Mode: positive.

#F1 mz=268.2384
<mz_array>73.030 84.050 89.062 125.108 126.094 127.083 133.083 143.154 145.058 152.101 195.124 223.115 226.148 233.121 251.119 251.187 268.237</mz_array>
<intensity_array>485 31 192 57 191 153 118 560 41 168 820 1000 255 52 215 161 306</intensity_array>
Fragments with one fitting formula: 143.154 C8H19N2+, 125.108 C7H13N2+. RT = 87 s

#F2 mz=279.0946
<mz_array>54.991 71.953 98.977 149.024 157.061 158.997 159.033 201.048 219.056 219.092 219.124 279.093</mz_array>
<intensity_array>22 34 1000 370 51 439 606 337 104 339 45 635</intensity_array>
Reads as metal adduct ion. Estimated probability 0.62. RT = 90 s

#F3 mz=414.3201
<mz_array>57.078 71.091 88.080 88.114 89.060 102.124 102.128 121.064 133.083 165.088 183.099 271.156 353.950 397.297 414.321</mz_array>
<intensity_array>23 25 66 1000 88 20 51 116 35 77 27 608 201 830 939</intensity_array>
Fragments with one fitting formula: 102.128 C6H16N+, 89.060 C4H9O2+. RT = 90 s

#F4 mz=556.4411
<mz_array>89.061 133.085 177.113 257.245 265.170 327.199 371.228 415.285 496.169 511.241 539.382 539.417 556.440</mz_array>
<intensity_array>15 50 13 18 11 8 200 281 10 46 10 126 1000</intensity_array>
Composition C28H62NO9+; not identified further. Likely class: Organooxygen compounds. This scan alone may not settle the call. Estimated probability 0.92. RT = 91 s.
Peak formulas, by exact mass: 556.440: C28H62NO9+ (precursor); 539.417: C28H59O9+ loss of NH3; 371.228: C16H35O9+; 177.113: C8H17O4+; 133.085: C6H13O3+

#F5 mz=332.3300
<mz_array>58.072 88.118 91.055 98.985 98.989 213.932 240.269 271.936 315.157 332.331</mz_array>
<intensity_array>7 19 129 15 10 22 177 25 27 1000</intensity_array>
[M]+ of C23H42N; a weak lead is Benzyl-dimethyl-tetradecylammonium, CCCCCCCCCCCCCC[N+](C)(C)Cc1ccccc1 or something close to it. Likely class: Benzene and substituted derivatives. Estimated probability 0.55. RT = 92 s.
Peak formulas, by exact mass: 332.331: C23H42N+ (precursor); 240.269: C16H34N+ loss of C7H8; 91.055: C7H7+
Possible structures (probability): Benzyl-dimethyl-tetradecylammonium, CCCCCCCCCCCCCC[N+](C)(C)Cc1ccccc1 as [M]+: 55%; N-benzyl-14-methylpentadecan-1-amine, CC(C)CCCCCCCCCCCCCNCc1ccccc1 as [M+H]+: 8%; N-benzylhexadecan-1-amine, CCCCCCCCCCCCCCCCNCc1ccccc1 as [M+H]+: 4%; none of these: 33%

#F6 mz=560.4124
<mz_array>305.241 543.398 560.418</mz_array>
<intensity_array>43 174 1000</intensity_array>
Composition C30H58NO8+; not identified further. This scan alone may not settle the call. RT = 93 s

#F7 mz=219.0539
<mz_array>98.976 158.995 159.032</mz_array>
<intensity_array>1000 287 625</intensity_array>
Reads as metal adduct ion. Estimated probability 0.60. RT = 95 s

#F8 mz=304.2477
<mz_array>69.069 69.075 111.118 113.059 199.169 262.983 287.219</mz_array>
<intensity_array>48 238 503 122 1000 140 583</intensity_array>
[M+NH4]+ of C16H30O4, probably 2,2,4-Trimethyl-1,3-pentadienol diisobutyrate, CC(C)C(=O)OCC(C)(C)C(OC(=O)C(C)C)C(C)C. Likely class: Carboxylic acids and derivatives. Estimated probability 0.87. RT = 95 s.
Peak formulas, by exact mass: 199.169: C12H23O2+; 113.059: C6H9O2+; 111.118: C8H15+; 69.069: C5H9+
Possible structures for C16H30O4 [M+NH4]+ (probability): 2,2,4-Trimethyl-1,3-pentadienol diisobutyrate, CC(C)C(=O)OCC(C)(C)C(OC(=O)C(C)C)C(C)C: 87%; none of these: 13%

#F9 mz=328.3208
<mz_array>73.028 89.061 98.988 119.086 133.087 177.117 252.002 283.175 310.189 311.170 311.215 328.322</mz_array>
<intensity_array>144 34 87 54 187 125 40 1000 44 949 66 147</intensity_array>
Tentative composition C20H42NO2+. Some main peaks are unassigned, so the spectrum may be mixed. RT = 95 s

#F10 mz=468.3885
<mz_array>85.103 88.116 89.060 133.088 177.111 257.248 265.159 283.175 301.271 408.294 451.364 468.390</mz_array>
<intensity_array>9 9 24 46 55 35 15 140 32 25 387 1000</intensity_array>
[M+NH4]+ of C24H50O7; a weak lead is Hexaethylene glycol monododecyl ether, CCCCCCCCCCCCOCCOCCOCCOCCOCCOCCO or something close to it. Likely class: Organooxygen compounds. Estimated probability 0.67. RT = 103 s.
Peak formulas, by exact mass: 468.390: C24H54NO7+ (precursor); 451.364: C24H51O7+ loss of NH3; 283.175: C12H27O7+; 257.248: C16H33O2+
Possible structures for C24H50O7 [M+NH4]+ (probability): Hexaethylene glycol monododecyl ether, CCCCCCCCCCCCOCCOCCOCCOCCOCCOCCO: 67%; none of these: 33%

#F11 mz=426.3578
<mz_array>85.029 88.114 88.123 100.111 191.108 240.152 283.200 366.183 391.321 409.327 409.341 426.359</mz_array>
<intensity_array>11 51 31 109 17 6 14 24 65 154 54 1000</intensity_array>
Losses from the precursor: H2O + NH3 to 391.321. Fragments with one fitting formula: 85.029 C4H5O2+. RT = 106 s

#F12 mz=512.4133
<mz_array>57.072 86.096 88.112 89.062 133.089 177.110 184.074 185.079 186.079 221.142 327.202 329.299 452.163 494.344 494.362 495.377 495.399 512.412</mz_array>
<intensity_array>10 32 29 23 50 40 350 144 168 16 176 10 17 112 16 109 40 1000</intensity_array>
Fragments with one fitting formula: 88.112 C5H14N+, 86.096 C5H12N+. RT = 107 s

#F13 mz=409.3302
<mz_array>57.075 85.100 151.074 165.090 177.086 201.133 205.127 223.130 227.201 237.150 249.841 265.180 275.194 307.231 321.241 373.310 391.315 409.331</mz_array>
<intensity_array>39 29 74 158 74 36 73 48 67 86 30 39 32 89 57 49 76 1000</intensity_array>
Losses from the precursor: 2 H2O to 373.310. RT = 113 s

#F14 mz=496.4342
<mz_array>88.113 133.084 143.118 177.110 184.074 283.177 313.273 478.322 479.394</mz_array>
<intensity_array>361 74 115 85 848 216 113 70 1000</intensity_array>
Fragments with one fitting formula: 143.118 C7H15N2O+, 88.113 C5H14N+. RT = 114 s

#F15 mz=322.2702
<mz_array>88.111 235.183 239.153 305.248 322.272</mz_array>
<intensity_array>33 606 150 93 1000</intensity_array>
Tentative composition C18H37NNaO2+. This ion alone may not settle the call. RT = 137 s

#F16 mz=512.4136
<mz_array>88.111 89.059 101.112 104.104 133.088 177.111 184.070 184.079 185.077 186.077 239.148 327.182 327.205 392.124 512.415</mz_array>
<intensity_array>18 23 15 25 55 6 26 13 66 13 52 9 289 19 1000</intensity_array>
Tentative composition C26H58NO8+. This scan alone may not settle the call. RT = 138 s

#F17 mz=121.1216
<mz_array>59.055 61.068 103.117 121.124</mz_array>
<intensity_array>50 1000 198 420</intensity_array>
Tentative composition C6H17O2+. Some main peaks are unassigned, so the spectrum may be mixed. RT = 139 s

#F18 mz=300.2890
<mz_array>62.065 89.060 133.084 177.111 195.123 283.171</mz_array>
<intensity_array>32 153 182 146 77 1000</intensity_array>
Tentative composition C18H38NO2+. Some main peaks are unassigned, so the spectrum may be mixed. RT = 139 s

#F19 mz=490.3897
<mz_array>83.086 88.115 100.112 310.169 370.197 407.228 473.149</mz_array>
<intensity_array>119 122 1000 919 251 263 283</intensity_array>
Tentative composition C30H52NO4+. This scan alone may not settle the call. RT = 140 s

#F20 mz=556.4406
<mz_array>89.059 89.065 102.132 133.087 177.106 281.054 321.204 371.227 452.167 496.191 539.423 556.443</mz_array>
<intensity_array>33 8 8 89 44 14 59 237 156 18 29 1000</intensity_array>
Ion C28H62NO9+, likely [M+NH4]+ of C28H58O9; structure open. Likely class: Organooxygen compounds. This scan alone may not settle the call. Estimated probability 0.77. RT = 140 s.
Peak formulas, by exact mass: 556.443: C28H62NO9+ (precursor); 371.227: C16H35O9+; 133.087: C6H13O3+; 89.059: C4H9O2+
Possible structures for C28H58O9 [M+NH4]+ (probability): Octaethylene glycol monododecyl ether, CCCCCCCCCCCCOCCOCCOCCOCCOCCOCCOCCOCCO: 37%; none of these: 63%

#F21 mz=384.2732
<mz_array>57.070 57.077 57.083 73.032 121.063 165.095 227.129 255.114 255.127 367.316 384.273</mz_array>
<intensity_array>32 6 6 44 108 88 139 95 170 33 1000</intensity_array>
Composition C21H38NO5+; not identified further. This scan alone may not settle the call. RT = 143 s

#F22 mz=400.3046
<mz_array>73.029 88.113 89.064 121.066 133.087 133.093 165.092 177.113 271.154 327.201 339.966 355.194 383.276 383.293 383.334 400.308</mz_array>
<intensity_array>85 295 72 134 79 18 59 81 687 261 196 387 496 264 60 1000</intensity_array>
Composition C22H42NO5+; not identified further. This scan alone may not settle the call. RT = 143 s

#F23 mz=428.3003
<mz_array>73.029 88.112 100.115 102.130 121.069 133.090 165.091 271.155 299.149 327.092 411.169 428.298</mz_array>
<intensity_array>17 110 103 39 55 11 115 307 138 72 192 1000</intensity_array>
Fragments with one fitting formula: 88.112 C5H14N+, 73.029 C3H5O2+. RT = 143 s

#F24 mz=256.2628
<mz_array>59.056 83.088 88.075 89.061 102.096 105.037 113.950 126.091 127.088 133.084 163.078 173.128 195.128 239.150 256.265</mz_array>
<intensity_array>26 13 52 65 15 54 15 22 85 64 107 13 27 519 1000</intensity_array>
Tentative composition C16H34NO+. This spectrum alone may not be enough to confirm it. RT = 146 s

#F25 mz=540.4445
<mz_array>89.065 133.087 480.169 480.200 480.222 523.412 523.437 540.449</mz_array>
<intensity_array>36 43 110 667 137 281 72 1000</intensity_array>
Composition C28H62NO8+; not identified further. This scan alone may not settle the call. RT = 148 s

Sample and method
Sample origin: Homo sapiens
Study design: Study of how chronic exercise training and an acute exercise session affect metabolic risk factors and adipose tissue in overweight adults. Adipose tissue was sampled before and one hour after a 1 h exercise session. Pooled plasma, lipid standards and experiment pools serve as controls.
Treatment: one hour after acute exercise
Method: QTOF positive mode
Material: subcutaneous adipose tissue
Dataset: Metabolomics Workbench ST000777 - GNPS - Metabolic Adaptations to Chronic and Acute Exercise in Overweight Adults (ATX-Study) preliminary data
